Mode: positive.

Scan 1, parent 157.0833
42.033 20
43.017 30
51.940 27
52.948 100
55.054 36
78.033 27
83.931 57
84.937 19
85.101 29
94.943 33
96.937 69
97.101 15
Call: Reads as inorganic or metal-containing ion. (p = 0.80).

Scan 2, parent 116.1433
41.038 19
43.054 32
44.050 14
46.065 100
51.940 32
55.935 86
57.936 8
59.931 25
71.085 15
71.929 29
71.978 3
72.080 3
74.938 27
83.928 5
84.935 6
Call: Ion C7H18N+, likely [M+H]+ of C7H17N; structure open. Some main peaks are unassigned, so the spectrum may be mixed.

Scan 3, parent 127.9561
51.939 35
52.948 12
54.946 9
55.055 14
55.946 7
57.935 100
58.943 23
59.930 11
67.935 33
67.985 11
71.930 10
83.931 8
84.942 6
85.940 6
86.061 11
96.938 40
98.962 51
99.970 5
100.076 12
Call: Reads as inorganic or metal-containing ion. (p = 0.80).

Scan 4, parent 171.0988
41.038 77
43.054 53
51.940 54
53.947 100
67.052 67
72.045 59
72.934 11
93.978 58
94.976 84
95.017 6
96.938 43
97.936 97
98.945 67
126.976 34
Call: Small ions: 43.054 C3H7+. No confident formula. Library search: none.

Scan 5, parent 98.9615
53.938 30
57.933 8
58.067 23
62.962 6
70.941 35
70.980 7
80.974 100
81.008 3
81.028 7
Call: Reads as inorganic or metal-containing ion. (p = 0.80).

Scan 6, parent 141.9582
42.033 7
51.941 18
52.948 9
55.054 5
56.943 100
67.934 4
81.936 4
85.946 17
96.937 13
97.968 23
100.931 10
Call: Reads as inorganic or metal-containing ion. (p = 0.80).

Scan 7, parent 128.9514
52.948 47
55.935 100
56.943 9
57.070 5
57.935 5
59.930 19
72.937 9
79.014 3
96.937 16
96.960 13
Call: Reads as inorganic or metal-containing ion. (p = 0.80).

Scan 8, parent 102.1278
41.039 8 C3H5+ (loss of C3H11N)
44.049 11 C2H6N+ (loss of C4H10)
46.029 3
46.066 65 C2H8N+ (loss of C4H8)
57.071 15 C4H9+ (loss of C2H7N)
58.065 100 C3H8N+ (loss of C3H8)
72.081 41 C4H10N+ (loss of C2H6)
74.097 47 C4H12N+ (loss of C2H4)
74.936 4
102.127 73 C6H16N+ precursor
Call: Likely Triethylamine, CCN(CC)CC (C6H15N, [M+H]+). Class: Organonitrogen compounds. (p = 0.80).
Structure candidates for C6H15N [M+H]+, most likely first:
  Triethylamine, CCN(CC)CC: 80%
  not listed: 20%

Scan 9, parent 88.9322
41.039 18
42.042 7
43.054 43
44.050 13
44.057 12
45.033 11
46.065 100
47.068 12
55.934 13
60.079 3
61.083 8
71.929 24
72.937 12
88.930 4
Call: Probably not a sample metabolite as such: iron adduct ion, FeHO2+. (p = 0.97).

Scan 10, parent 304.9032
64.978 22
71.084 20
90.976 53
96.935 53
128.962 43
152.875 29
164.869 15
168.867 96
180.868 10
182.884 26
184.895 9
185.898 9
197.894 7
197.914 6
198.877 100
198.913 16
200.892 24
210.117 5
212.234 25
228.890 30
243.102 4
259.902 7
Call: Reads as inorganic or metal-containing ion. (p = 0.80).

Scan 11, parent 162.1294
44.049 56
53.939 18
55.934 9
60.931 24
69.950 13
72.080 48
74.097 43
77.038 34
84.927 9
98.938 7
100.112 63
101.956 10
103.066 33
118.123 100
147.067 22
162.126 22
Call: Small ions: 100.112 C6H14N+, 72.080 C4H10N+, 44.049 C2H6N+. No confident formula. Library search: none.

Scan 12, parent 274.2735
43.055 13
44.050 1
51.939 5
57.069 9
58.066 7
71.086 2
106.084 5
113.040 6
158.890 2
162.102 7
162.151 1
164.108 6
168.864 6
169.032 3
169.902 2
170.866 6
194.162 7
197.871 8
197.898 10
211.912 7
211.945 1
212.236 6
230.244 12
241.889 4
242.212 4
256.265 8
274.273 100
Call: Ion C16H36NO2+, likely [M+H]+ of C16H35NO2; structure open.

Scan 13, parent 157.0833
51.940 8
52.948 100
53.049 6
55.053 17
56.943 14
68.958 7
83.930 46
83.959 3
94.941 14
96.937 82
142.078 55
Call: Reads as inorganic or metal-containing ion. (p = 0.80).

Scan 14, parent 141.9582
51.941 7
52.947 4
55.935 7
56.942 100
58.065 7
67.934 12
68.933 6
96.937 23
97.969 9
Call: Reads as inorganic or metal-containing ion. (p = 0.80).

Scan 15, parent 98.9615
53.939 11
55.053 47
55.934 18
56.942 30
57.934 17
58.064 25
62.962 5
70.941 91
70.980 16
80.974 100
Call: Reads as inorganic or metal-containing ion. (p = 0.80).

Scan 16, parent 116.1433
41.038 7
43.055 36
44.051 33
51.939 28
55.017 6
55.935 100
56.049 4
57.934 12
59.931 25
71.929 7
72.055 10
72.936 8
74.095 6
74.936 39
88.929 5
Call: Composition C7H18N+; not identified further. Some main peaks are unassigned, so the spectrum may be mixed.

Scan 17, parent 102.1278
41.039 13 C3H5+ (loss of C3H11N)
44.050 14 C2H6N+ (loss of C4H10)
46.066 35 C2H8N+ (loss of C4H8)
57.070 11 C4H9+ (loss of C2H7N)
58.065 100 C3H8N+ (loss of C3H8)
72.081 21 C4H10N+ (loss of C2H6)
74.097 47 C4H12N+ (loss of C2H4)
102.127 59 C6H16N+ precursor
Call: Likely Triethylamine, CCN(CC)CC (C6H15N, [M+H]+). (p = 0.80).
Structure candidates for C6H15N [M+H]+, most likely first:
  Triethylamine, CCN(CC)CC: 80%
  not listed: 20%

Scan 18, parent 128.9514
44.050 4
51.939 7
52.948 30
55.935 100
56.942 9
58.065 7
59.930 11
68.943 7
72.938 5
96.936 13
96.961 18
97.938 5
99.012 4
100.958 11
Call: Reads as inorganic or metal-containing ion. (p = 0.80).

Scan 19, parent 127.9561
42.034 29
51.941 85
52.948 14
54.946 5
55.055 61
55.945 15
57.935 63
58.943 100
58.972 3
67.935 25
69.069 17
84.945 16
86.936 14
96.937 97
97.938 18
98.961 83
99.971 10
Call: Reads as inorganic or metal-containing ion. (p = 0.80).

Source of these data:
Sample origin: Homo sapiens
Instrument: 6545 Q-TOF LC/MS
Title: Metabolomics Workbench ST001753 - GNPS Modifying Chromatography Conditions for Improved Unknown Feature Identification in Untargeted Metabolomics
Keywords: GNPS
